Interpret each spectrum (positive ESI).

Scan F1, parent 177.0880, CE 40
(55.030,6) C2H3N2+, (55.055,2), (56.050,3) C3H6N+, (57.045,2) C2H5N2+, (67.055,4), (69.045,30) C3H5N2+, (69.070,2), (79.055,8), (80.025,7) C3H2N3+, (81.070,6), (82.040,4) C3H4N3+, (91.054,3), (93.070,11), (94.040,4) C4H4N3+, (95.086,6), (96.056,17) C4H6N3+, (107.085,10), (109.101,3), (121.052,1) C5H5N4+, (121.101,15), (122.104,2), (123.066,4) C5H7N4+, (135.117,7), (136.062,2) C5H6N5+, (148.062,5) C6H6N5+, (150.077,2) C6H8N5+, (159.115,1), (177.088,100) C7H9N6+ (precursor)
-> Likely formula C7H8N6 ([M+H]+, ion C7H9N6+). Eluted at 6.4 min.

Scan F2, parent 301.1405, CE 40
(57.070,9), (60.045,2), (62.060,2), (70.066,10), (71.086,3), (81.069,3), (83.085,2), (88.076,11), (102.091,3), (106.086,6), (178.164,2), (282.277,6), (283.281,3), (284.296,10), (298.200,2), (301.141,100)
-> By mass alone: 88.076 C4H10NO+, 83.085 C6H11+, 71.086 C5H11+, 62.060 C2H8NO+, 60.045 C2H6NO+, 57.070 C4H9+. Eluted at 6.4 min.

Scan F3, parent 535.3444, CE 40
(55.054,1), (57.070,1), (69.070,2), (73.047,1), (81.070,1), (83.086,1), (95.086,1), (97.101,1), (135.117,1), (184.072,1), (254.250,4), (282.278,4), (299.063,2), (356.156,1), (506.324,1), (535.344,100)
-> Likely siloxane background ion. A better scan would help confirm this. Eluted at 6.4 min.

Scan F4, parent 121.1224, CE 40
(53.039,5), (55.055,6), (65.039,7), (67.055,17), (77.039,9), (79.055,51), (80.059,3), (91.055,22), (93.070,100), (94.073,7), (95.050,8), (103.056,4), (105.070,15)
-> Unknown. Eluted at 6.4 min.

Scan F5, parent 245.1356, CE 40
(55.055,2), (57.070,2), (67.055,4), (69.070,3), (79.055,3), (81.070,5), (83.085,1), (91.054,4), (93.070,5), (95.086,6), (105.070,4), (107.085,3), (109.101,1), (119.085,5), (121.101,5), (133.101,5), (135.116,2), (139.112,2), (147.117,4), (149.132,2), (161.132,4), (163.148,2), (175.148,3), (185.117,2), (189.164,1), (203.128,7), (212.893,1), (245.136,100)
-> By mass alone: 161.132 C12H17+, 147.117 C11H15+, 135.116 C10H15+, 133.101 C10H13+, 121.101 C9H13+, 109.101 C8H13+, 107.085 C8H11+, 105.070 C8H9+, 95.086 C7H11+, 93.070 C7H9+, 91.054 C7H7+, 83.085 C6H11+, 81.070 C6H9+, 79.055 C6H7+, 69.070 C5H9+, 67.055 C5H7+, 57.070 C4H9+, 55.055 C4H7+. Eluted at 6.4 min.

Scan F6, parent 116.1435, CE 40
(70.066,7), (72.082,2), (74.097,100) C4H12N+, (75.100,5), (116.143,77) C7H18N+ (precursor)
-> Likely formula C7H17N ([M+H]+, ion C7H18N+). Likely class: Organonitrogen compounds. Eluted at 6.4 min.
Candidates for C7H17N [M+H]+, with the chance of each: 0.17 Butylisopropylamine, CCCCNC(C)C; 0.03 methanidyl(dipropyl)azanium, [CH2-][NH+](CCC)CCC; 0.80 none of these

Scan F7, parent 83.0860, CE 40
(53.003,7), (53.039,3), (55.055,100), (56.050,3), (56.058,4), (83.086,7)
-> Mass differences fit C2H4 to 55.055. By mass alone: 55.055 C4H7+. The spectrum may be mixed. Eluted at 6.4 min.

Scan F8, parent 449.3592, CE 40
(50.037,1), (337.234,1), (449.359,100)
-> Best ion formula, uncertain: C26H50NaO4+. A better scan would help confirm this. Eluted at 6.4 min.

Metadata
Organism: Homo sapiens
MS platform: Thermo Q Exactive HF-X Orbitrap
Method: positive ion mode
Strain: SNU-668 Erastin-resistant
Material: gastric cancer cells
Genotype: ESRP1 knockdown (shRNA)
Sample metadata: treatment: Knockout
Project: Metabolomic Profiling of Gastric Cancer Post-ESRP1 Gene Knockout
